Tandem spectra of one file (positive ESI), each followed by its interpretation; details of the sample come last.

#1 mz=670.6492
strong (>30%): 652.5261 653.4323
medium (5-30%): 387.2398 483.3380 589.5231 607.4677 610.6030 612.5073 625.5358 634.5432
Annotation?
Tentative composition C45H84NO2+. tR 4443 s.

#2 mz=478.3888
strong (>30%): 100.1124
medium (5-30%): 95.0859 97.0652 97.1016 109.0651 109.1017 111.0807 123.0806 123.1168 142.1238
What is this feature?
Tentative formulas, best first: C29H52NO4+ (77% of fragment height). Under C29H52NO4+: fragments: 142.1238 C8H16NO+, 123.1168 C9H15+, 123.0806 C8H11O+, 111.0807 C7H11O+, 109.1017 C8H13+, 109.0651 C7H9O+, 100.1124 C6H14N+, 97.1016 C7H13+, 97.0652 C6H9O+, 95.0859 C7H11+. tR 4421 s.

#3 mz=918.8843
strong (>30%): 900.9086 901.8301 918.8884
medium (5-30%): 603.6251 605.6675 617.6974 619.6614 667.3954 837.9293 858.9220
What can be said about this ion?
Tentative composition C59H116NO5+. This scan alone may not settle the call. tR 4406 s.

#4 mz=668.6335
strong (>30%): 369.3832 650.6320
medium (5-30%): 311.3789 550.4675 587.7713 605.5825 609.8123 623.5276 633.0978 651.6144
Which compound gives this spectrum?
Tentative composition C45H82NO2+. This scan alone may not settle the call. tR 4388 s.

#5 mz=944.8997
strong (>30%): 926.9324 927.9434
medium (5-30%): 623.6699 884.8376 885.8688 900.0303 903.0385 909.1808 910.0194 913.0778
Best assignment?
Tentative composition C61H118NO5+. This scan alone may not settle the call. Some main peaks are unassigned, so the spectrum may be mixed. tR 4407 s.

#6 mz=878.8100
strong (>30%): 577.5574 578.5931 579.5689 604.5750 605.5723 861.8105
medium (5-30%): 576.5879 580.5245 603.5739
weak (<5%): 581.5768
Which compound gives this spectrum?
Tentative composition C55H106NO6+. The selected precursor is its M+2 isotope peak. tR 4421 s.

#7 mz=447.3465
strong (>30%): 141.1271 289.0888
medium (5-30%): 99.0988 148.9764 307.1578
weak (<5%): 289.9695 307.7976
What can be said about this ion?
Tentative composition C28H47O4+. Some main peaks are unassigned, so the spectrum may be mixed. tR 4404 s.

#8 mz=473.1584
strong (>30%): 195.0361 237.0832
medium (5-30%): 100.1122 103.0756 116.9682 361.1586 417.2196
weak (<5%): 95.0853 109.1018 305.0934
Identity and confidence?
Fragments with one fitting formula: 103.0756 C5H11O2+, 100.1122 C6H14N+. tR 4391 s.

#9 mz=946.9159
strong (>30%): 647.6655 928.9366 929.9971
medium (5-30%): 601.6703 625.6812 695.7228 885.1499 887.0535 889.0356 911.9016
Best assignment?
Tentative composition C61H120NO5+. This scan alone may not settle the call. tR 4434 s.

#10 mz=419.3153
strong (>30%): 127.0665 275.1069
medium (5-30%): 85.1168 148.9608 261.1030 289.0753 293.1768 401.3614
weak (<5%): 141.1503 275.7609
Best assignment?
The ion is C26H43O4+. This scan alone may not settle the call. Some main peaks are unassigned, so the spectrum may be mixed. tR 4427 s.

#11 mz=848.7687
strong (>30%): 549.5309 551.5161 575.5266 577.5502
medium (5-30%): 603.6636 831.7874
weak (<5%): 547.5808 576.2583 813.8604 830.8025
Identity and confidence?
Tentative composition C53H102NO6+. This scan alone may not settle the call. tR 4394 s.

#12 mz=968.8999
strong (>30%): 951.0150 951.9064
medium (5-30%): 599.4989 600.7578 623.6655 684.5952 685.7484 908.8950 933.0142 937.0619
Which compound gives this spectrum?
Tentative composition C63H118NO5+. tR 4393 s.

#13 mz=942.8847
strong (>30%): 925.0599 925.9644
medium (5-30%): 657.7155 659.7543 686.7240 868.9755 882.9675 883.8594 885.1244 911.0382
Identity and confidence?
Tentative composition C61H116NO5+. This ion alone may not settle the call. tR 4385 s.

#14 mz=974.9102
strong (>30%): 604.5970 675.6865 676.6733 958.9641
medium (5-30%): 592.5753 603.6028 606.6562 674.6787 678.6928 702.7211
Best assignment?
Tentative composition C62H120NO6+. tR 4398 s.

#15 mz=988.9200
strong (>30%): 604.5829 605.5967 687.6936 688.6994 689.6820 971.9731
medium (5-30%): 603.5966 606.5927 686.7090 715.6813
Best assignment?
Tentative composition C63H120NO6+. The selected precursor is its M+2 isotope peak. tR 4376 s.

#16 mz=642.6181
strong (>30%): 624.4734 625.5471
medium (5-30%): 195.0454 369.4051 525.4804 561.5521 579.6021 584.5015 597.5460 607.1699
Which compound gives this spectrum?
Tentative composition C43H80NO2+. tR 4384 s.

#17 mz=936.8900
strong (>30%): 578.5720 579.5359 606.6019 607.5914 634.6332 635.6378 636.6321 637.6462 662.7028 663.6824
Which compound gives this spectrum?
Tentative composition C59H116NO6+. The selected precursor is its M+2 isotope peak. tR 4380 s.

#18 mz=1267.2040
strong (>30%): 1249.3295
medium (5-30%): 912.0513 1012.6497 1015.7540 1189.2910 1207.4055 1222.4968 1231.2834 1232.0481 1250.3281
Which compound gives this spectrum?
Tentative composition C86H156NO4+. This ion alone may not settle the call. tR 4384 s.

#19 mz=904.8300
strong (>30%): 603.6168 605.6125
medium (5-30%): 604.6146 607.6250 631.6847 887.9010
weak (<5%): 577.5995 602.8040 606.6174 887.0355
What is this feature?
Tentative composition C57H110NO6+. This scan alone may not settle the call. Estimated probability 0.76. tR 4396 s.

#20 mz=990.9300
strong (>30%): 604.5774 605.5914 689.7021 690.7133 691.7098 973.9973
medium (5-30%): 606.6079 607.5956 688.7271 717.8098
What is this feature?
Tentative composition C63H122NO6+. The selected precursor is its M+2 isotope peak. tR 4413 s.

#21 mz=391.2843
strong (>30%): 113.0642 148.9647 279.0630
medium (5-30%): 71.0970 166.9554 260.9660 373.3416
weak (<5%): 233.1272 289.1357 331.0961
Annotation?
Tentative composition C24H39O4+. This scan alone may not settle the call. Some main peaks are unassigned, so the spectrum may be mixed. tR 4405 s.

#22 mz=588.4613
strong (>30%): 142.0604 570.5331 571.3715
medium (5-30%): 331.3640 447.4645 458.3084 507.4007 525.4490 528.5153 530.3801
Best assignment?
Tentative composition C36H62NO5+. This scan alone may not settle the call. tR 4430 s.

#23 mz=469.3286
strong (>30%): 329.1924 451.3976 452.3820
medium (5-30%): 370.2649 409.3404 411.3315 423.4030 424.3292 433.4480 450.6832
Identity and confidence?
Tentative composition C28H46NaO4+. This ion alone may not settle the call. tR 4415 s.

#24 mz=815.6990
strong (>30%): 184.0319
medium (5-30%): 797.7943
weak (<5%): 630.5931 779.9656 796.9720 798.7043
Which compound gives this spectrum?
Likely the lipid SM 42:1;O2 (C47H95N2O6P, [M+H]+). Estimated probability 0.72. tR 4417 s.

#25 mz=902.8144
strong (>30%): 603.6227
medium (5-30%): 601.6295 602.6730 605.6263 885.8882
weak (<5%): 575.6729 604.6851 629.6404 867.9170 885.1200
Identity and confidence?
The ion is C57H108NO6+. This scan alone may not settle the call. tR 4389 s.

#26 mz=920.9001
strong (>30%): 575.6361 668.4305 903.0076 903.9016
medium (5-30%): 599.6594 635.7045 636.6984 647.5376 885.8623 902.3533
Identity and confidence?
Tentative composition C59H118NO5+. tR 4440 s.

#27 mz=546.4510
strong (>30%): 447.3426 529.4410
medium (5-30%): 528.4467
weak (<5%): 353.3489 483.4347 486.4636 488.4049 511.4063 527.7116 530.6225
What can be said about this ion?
Tentative composition C34H60NO4+. This scan alone may not settle the call. tR 4446 s.

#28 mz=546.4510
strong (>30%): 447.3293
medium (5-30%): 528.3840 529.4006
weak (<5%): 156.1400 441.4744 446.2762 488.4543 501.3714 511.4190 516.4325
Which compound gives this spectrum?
Tentative composition C34H60NO4+. This scan alone may not settle the call. Some main peaks are unassigned, so the spectrum may be mixed. tR 4382 s.

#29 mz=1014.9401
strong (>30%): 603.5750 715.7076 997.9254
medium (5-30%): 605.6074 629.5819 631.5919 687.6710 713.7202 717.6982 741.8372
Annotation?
Tentative composition C65H124NO6+. tR 4410 s.

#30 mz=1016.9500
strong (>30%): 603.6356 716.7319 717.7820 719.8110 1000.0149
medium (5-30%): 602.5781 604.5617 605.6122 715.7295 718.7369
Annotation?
Tentative composition C65H124NO6+. The selected precursor is its M+2 isotope peak. tR 4419 s.

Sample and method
Sample origin: Mus musculus
Acquired on: LTQ Orbitrap Velos
Study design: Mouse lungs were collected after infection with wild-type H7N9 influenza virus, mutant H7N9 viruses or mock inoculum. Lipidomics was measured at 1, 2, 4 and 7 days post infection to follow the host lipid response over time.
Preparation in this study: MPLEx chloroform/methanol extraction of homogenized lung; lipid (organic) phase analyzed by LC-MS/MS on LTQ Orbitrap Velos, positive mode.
Material: lung
Time: 4 days
Method: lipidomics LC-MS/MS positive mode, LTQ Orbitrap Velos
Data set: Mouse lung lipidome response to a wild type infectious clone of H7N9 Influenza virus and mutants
Keywords: omics, lipidomics, H7N9
